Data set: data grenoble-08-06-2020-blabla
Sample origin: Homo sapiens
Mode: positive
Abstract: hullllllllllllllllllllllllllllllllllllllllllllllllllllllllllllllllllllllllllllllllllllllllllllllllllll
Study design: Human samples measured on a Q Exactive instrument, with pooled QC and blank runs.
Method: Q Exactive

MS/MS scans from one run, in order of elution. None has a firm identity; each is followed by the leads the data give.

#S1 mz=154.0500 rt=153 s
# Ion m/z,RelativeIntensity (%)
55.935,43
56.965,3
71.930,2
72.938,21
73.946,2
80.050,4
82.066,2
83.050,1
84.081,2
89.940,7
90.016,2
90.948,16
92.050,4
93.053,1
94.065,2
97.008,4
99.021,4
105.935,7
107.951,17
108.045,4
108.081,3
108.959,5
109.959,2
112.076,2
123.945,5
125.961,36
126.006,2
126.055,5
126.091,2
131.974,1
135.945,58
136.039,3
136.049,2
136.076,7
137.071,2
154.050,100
Ion formula probably C7H8NO3+. Much of the strong signal is not assigned to this ion.

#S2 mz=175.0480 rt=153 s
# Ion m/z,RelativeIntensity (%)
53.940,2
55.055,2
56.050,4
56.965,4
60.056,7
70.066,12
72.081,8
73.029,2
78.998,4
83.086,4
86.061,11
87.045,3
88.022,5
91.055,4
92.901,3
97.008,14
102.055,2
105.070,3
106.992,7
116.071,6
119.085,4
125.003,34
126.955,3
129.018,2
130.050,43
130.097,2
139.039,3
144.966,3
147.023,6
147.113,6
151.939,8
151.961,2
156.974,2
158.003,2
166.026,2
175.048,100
Composition C7H8N2NaO2+; not identified further. This ion alone may not settle the call.

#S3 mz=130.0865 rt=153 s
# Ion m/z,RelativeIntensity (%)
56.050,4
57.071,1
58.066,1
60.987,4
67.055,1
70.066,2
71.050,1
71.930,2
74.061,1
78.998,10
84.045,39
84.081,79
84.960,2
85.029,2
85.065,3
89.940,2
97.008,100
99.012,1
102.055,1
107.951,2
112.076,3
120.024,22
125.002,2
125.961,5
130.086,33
Composition C6H12NO2+; not identified further.

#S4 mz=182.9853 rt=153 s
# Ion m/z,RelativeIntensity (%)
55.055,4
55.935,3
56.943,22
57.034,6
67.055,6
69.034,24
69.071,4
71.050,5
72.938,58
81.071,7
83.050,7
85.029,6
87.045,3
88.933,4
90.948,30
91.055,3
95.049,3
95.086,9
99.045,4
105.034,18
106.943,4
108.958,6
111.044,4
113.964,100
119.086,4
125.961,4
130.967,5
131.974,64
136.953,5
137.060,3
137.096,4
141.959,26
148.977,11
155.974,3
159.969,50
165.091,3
Likely inorganic or metal-containing ion. This scan alone may not settle the call. (p = 0.78)

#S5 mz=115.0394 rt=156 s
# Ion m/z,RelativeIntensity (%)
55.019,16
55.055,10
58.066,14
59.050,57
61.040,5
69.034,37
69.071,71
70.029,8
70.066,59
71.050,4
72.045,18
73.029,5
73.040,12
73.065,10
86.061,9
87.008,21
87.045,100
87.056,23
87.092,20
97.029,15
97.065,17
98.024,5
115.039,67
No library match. Formula: undetermined. Mass differences fit CO to 87.045, C2H4 to 87.008, CH2O2 to 69.034, C2H4O2 to 55.019. By mass alone: 97.029 C5H5O2+, 87.045 C4H7O2+, 87.008 C3H3O3+, 73.040 C2H5N2O+, 73.029 C3H5O2+, 70.029 C3H4NO+, 69.034 C4H5O+, 55.019 C3H3O+.

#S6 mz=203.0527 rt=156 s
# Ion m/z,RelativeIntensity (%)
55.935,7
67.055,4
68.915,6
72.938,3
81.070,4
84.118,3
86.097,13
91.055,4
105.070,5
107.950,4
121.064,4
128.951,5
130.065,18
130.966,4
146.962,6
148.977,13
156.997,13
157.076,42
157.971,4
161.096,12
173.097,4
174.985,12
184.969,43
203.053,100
Likely calcium adduct ion: CaC6H15N2OS+. (p = 0.51)

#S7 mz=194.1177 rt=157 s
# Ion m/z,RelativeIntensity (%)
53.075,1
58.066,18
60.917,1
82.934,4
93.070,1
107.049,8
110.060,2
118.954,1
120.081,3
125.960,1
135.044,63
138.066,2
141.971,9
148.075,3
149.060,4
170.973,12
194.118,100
[M]+ of C11H16NO2; best candidate, uncertain: (4-carboxyphenyl)methyl-trimethylazanium, C[N+](C)(C)Cc1ccc(C(=O)O)cc1. (p = 0.54).
Peaks: 58.066: C3H8N+; 107.049: C7H7O+ (loss of C4H9NO); 120.081: C8H10N+ (loss of C3H6O2); 135.044: C8H7O2+ (loss of C3H9N); 149.060: C9H9O2+ (loss of C2H7N); 194.118: C11H16NO2+ precursor
Ranked candidates for C11H16NO2 [M]+: (4-carboxyphenyl)methyl-trimethylazanium, C[N+](C)(C)Cc1ccc(C(=O)O)cc1 (54%); (3-carboxyphenyl)methyl-trimethylazanium, C[N+](C)(C)Cc1cccc(C(=O)O)c1 (6%); other (40%)

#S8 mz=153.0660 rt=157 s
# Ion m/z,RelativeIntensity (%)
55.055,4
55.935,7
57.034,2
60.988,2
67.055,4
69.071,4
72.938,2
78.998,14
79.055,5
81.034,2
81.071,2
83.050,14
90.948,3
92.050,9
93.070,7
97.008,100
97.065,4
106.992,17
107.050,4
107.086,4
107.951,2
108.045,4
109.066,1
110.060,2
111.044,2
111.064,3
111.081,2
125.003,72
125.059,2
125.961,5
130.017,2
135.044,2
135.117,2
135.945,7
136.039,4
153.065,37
Composition C7H9N2O2+; not identified further. Much of the strong signal is not assigned to this ion.
